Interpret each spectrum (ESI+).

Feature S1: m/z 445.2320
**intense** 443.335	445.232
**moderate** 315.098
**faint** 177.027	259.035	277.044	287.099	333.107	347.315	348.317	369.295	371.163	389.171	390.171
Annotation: Best ion formula, uncertain: C20H39NaO7P+. Elutes at 6.8 min.

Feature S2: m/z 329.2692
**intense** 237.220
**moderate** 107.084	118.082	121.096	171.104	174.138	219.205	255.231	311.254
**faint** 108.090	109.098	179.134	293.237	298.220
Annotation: Probably MG 16:1, C19H36O4, as [M+H]+. Estimated probability 0.75. Elutes at 6.8 min.
Peaks:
  m/z 107.084 C8H11+
  m/z 237.220 C16H29O+ loss of C3H8O3
  m/z 255.231 C16H31O2+ loss of C3H6O2

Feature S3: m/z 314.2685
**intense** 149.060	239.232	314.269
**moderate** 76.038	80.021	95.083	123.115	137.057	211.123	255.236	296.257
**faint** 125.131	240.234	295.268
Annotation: Ion formula C18H36NO3+; adduct and structure open. Elutes at 6.8 min.

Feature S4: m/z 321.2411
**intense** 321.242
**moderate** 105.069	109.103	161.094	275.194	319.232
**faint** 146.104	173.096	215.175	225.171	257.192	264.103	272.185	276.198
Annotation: Best ion formula, uncertain: C20H33O3+. Elutes at 6.8 min.

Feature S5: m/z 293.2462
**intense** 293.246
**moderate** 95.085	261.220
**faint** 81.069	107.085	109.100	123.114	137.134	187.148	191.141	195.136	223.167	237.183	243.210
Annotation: Likely formula C19H32O2 ([M+H]+, ion C19H33O2+). Estimated probability 0.80. Elutes at 6.8 min.
Peaks:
  m/z 81.069 C6H9+
  m/z 95.085 C7H11+
  m/z 107.085 C8H11+
  m/z 191.141 C13H19O+
  m/z 223.167 C14H23O2+ loss of C5H10
  m/z 237.183 C15H25O2+ loss of C4H8
  m/z 243.210 C18H27+ loss of CH6O2
  m/z 261.220 C18H29O+ loss of CH4O
  m/z 293.246 C19H33O2+ (precursor)

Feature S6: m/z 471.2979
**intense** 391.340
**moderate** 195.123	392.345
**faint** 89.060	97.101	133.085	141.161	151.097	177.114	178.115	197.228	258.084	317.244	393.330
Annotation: Tentatively CCCCCCCCCCCCCCOCCOCCOCCOCCOS(=O)(=O)O or a related isomer (C22H46O8S, [M+H]+). Estimated probability 0.70. Elutes at 6.8 min.
Chance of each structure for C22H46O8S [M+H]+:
  CCCCCCCCCCCCCCOCCOCCOCCOCCOS(=O)(=O)O (0.70)
  not listed (0.30)
Peaks:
  m/z 133.085 C6H13O3+
  m/z 151.097 C6H15O4+
  m/z 195.123 C8H19O5+
  m/z 391.340 C22H47O5+ loss of SO3

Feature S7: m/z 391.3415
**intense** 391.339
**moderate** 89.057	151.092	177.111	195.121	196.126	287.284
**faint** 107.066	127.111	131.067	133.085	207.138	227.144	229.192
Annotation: Best ion formula, uncertain: C22H47O5+. A better scan would help confirm this. Elutes at 6.8 min.

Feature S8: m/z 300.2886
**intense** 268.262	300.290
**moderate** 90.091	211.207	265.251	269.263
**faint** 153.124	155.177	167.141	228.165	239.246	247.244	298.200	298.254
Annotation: Likely formula C18H37NO2 ([M+H]+, ion C18H38NO2+). Estimated probability 0.82. Elutes at 6.8 min.
Chance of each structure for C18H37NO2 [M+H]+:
  methyl 11-(hexylamino)undecanoate, CCCCCCNCCCCCCCCCCC(=O)OC (0.09)
  methyl 17-aminoheptadecanoate, COC(=O)CCCCCCCCCCCCCCCCN (0.04)
  N-(3-methoxypropyl)tetradecanamide, CCCCCCCCCCCCCC(=O)NCCCOC (0.04)
  not listed (0.83)
Peaks:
  m/z 90.091 C4H12NO+
  m/z 247.244 C18H31+ loss of 2 H2O + NH3
  m/z 265.251 C18H33O+ loss of H2O + NH3
  m/z 268.262 C17H34NO+ loss of CH4O
  m/z 300.290 C18H38NO2+ (precursor)

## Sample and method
Organism or sample type: Homo sapiens
Instrument: maXis
Preparation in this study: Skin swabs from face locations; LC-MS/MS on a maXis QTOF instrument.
Time: day 1, 0 hours after first use
Treatment: Colgate facial cleanser
Material: facial skin swab
Dataset: Colgate facial cleanser longitudinal study Skin samples
Accession: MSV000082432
